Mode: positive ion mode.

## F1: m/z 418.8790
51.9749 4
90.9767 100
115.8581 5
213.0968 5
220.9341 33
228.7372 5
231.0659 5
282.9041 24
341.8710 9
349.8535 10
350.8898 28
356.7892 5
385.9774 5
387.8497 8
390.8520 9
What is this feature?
Reads as inorganic or metal-containing ion. Confidence 0.80. RT = 1.8 min

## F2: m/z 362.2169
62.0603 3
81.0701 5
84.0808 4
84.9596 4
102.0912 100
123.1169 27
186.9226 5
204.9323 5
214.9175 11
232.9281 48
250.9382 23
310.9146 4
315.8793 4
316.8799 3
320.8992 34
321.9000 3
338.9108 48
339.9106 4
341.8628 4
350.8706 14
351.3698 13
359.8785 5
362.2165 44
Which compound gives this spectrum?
Best ion formula, uncertain: C17H32NO7+. This spectrum alone may not be enough to confirm it. Some main peaks are unassigned, so the spectrum may be mixed. RT = 1.8 min

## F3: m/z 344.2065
81.0700 8 C6H9+
84.9597 4
87.0440 33 C4H7O2+
89.0596 38 C4H9O2+
102.0912 25
104.0705 5
105.0333 5 C7H5O+
123.1167 39 C9H15+
133.0858 27 C6H13O3+
144.1018 100
145.1052 4
163.0752 4
177.1121 5 C8H17O4+
204.9331 4
214.9174 4
232.9280 26
250.9382 15
318.8814 5
320.8876 5
327.2010 9
327.8872 4
329.8916 4
344.2069 53 C17H30NO6+ (precursor)
What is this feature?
Best ion formula, uncertain: C17H30NO6+. This spectrum alone may not be enough to confirm it. Confidence 0.53. RT = 1.8 min

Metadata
Mass spectrometer: Q Exactive
Study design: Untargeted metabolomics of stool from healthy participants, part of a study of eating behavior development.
Sample: method: C18 RP-UHPLC, Q Exactive, positive mode; run type: blank
Project: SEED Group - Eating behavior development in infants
